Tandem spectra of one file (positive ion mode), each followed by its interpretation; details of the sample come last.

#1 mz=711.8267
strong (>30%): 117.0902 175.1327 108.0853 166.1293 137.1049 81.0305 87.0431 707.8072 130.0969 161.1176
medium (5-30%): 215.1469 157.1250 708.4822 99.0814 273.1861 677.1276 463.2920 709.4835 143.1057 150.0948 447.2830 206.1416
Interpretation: Low-mass fragments fit 161.1176 C8H17O3+, 130.0969 C5H12N3O+. No formula scored well. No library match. Eluted at 9.3 min.

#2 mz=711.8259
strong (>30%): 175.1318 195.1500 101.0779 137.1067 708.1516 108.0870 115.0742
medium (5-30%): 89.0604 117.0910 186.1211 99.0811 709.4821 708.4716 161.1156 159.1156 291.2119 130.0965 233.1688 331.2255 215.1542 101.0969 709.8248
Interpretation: Low-mass fragments fit 137.1067 C8H13N2+, 130.0965 C5H12N3O+, 117.0910 C6H13O2+. No formula scored well. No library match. Eluted at 9.3 min.

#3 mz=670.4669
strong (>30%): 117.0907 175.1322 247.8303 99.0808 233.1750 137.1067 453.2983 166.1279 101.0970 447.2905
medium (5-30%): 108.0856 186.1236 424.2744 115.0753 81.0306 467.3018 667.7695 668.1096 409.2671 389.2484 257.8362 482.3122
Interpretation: Low-mass fragments fit 137.1067 C8H13N2+, 117.0907 C6H13O2+, 115.0753 C6H11O2+, 99.0808 C6H11O+. No formula scored well. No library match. Eluted at 9.2 min.

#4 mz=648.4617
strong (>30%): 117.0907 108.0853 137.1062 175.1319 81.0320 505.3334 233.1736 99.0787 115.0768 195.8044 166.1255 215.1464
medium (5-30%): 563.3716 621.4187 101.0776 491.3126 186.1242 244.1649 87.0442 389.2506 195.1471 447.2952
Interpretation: Low-mass fragments fit 117.0907 C6H13O2+, 87.0442 C4H7O2+. No formula scored well. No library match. Eluted at 9.3 min.

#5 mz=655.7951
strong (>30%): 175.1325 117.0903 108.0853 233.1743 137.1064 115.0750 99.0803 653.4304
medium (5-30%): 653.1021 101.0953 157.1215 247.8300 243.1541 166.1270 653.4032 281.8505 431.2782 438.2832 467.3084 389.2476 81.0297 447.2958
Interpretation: Low-mass fragments fit 137.1064 C8H13N2+, 115.0750 C6H11O2+, 99.0803 C6H11O+. No formula scored well. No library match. Eluted at 9.2 min.

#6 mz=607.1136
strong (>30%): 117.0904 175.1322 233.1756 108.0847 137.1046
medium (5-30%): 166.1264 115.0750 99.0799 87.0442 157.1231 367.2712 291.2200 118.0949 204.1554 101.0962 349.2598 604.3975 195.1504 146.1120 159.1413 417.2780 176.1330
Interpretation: Low-mass fragments fit 115.0750 C6H11O2+, 101.0962 C6H13O+, 87.0442 C4H7O2+. No formula scored well. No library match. Eluted at 9.2 min.

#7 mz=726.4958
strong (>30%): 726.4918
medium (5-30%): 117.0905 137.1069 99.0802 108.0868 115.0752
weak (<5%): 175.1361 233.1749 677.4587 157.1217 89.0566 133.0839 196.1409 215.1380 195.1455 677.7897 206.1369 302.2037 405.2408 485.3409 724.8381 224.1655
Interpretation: Low-mass fragments fit 137.1069 C8H13N2+, 115.0752 C6H11O2+, 99.0802 C6H11O+. No formula scored well. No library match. Eluted at 9.3 min.

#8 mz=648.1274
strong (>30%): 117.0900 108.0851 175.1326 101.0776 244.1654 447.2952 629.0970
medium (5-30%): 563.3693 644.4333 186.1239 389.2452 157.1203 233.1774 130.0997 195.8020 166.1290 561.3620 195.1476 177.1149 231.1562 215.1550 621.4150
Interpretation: No formula scored well. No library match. Eluted at 9.2 min.
